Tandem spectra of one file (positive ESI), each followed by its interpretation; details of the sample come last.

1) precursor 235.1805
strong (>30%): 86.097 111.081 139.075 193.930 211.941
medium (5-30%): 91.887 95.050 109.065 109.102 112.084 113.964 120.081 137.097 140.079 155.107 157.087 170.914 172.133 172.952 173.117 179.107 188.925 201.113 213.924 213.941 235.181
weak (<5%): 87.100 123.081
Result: C14H23N2O+; most likely C14H22N2O as [M+H]+. No structure assigned. Some main peaks are unassigned, so the spectrum may be mixed. tR 2.3 min.

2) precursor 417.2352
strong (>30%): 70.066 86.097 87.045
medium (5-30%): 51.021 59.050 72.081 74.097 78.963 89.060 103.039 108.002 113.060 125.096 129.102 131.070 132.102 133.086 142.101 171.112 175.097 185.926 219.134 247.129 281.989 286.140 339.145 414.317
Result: Fragments with one fitting formula: 133.086 C6H13O3+, 132.102 C6H14NO2+, 129.102 C6H13N2O+, 113.060 C6H9O2+, 103.039 C4H7O3+, 89.060 C4H9O2+, 87.045 C4H7O2+, 86.097 C5H12N+, 72.081 C4H10N+, 59.050 C3H7O+. Commonly read as 89.060 (polyethylene glycol unit), 86.097 (leucine or isoleucine immonium), though other structures fit. tR 2.5 min.

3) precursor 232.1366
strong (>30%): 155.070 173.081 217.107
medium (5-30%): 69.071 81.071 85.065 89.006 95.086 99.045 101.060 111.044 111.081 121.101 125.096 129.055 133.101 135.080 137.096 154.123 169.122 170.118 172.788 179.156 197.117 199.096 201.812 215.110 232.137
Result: Ion formula probably C11H22NO2S+. This scan alone may not settle the call. Some main peaks are unassigned, so the spectrum may be mixed. tR 2.7 min.

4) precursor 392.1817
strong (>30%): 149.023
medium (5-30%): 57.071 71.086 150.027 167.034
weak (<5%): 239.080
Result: Ion formula probably C19H26N3O6+. The call may need more than this one scan. Confidence 0.73. tR 4.3 min.
Possible structures for C19H25N3O6 [M+H]+ (probability): Phe-Glu-Pro, NC(Cc1ccccc1)C(=O)NC(CCC(=O)O)C(=O)N1CCCC1C(=O)O (0.15); other (0.85)
Assigned peaks: 57.071 = C4H9+; 71.086 = C5H11+; 149.023 = C8H5O3+; 167.034 = C8H7O4+

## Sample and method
Sample origin: Homo sapiens
MS platform: Q Exactive
Study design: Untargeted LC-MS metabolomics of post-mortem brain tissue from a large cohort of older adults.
Material: brain tissue
Project: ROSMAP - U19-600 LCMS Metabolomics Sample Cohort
Tags: brain
MassIVE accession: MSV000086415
